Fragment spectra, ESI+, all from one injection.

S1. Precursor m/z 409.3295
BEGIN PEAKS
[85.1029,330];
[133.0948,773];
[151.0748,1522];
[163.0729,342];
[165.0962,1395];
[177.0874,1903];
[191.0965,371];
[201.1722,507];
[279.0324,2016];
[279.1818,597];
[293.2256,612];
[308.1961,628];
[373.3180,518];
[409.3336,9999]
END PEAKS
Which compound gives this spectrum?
Ion formula probably C25H45O4+. A better scan would help confirm this. Retention time: 115 s.

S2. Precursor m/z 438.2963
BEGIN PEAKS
[89.0608,131];
[100.1085,125];
[239.1463,786];
[266.2834,2676] [C18H36N+];
[284.2936,1304] [C18H38NO+];
[319.1939,1149];
[320.1998,239];
[364.2498,319];
[378.2330,916];
[403.3239,151];
[420.2901,1210] [C21H43NO5P+ (H2O lost)];
[421.3251,240];
[421.3503,857];
[438.2983,9999] [precursor]
END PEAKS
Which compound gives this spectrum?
Likely the lipid LPE O-16:1 (C21H44NO6P, [M+H]+). A better scan would help confirm this. Retention time: 115 s.

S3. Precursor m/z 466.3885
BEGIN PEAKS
[213.0522,439];
[235.1570,589];
[259.0156,456];
[279.2334,1737] [C18H31O2+];
[305.2483,428] [C20H33O2+];
[333.2648,493];
[385.3481,897] [C27H45O+ (CH7NO3 lost)];
[389.3459,871];
[395.3272,757];
[403.3564,9999] [C27H47O2+ (CH5NO2 lost)];
[413.3392,6259];
[431.3517,6308] [C28H47O3+ (H2O + NH3 lost)];
[449.3607,5463];
[466.3889,3515] [precursor]
END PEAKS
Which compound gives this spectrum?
Composition C28H52NO4+; not identified further. A better scan would help confirm this. Retention time: 115 s.

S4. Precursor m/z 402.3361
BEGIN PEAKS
[74.0969,565] [C4H12N+];
[83.0877,479];
[100.1129,9999] [C6H14N+];
[109.1019,137];
[199.0621,185];
[213.1189,384];
[283.2596,2544];
[402.3369,7455] [precursor]
END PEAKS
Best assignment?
Ion formula probably C26H44NO2+. A better scan would help confirm this. Retention time: 118 s.
Possible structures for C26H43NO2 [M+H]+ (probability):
  CC1CCCCN1C(=O)C1CCC2C3CCC4CC(C)(O)CCC4C3CCC12C (0.10)
  CC1(O)CCC2C(CCC3C2CCC2(C)C(C(=O)N4CCCCCC4)CCC32)C1 (0.05)
  CC1(O)CCC2C(CCC3C2CCC2(C)C(C(=O)NC4CCCCC4)CCC32)C1 (0.04)
  other (0.81)

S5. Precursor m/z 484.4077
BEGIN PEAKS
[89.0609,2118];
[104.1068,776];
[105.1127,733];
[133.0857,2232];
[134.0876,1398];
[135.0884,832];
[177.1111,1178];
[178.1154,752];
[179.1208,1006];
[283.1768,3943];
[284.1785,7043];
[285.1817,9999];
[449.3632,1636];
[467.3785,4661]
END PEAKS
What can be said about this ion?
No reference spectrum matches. Formula: undetermined. Fragments with one fitting formula: 105.1127 C3H13N4+, 104.1068 C5H14NO+. Retention time: 118 s.

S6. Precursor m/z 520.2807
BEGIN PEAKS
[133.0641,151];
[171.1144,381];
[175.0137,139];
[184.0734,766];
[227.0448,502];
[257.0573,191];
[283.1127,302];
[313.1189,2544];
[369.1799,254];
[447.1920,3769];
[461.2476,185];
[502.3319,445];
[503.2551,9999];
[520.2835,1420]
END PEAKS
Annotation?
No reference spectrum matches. Formula candidates: C30H38N3O5+ (score 0.71, explains 83%); C25H43N3NaO5S+ (score 0.12, explains 90%). If C30H38N3O5+: fragments: 503.2551 C30H35N2O5+, 447.1920 C26H27N2O5+, 313.1189 C17H17N2O4+, 227.0448 C12H7N2O3+. Mass differences fit NH3 to 503.2551. Retention time: 119 s.

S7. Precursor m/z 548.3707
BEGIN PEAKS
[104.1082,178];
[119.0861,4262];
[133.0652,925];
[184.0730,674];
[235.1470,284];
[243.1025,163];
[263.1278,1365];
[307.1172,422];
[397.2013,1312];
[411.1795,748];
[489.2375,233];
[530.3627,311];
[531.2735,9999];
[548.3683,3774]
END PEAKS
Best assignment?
Composition C28H55NO7P+; not identified further. Much of the strong signal is not assigned to this ion. Retention time: 119 s.

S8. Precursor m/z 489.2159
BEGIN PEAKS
[129.0103,184];
[147.0198,1473];
[147.1189,159];
[165.0297,176];
[175.0129,307];
[241.0617,323];
[244.9971,313];
[254.9853,149];
[279.1128,118];
[321.0289,4140] [C11H15O7P2+];
[335.1789,186];
[377.0904,9999] [C15H23O7P2+];
[433.1520,9384];
[489.2150,6821] [precursor]
END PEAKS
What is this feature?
Ion formula probably C23H39O7P2+. This ion alone may not settle the call. Retention time: 121 s.

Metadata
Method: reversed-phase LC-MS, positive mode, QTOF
Run type: pooled QC
Data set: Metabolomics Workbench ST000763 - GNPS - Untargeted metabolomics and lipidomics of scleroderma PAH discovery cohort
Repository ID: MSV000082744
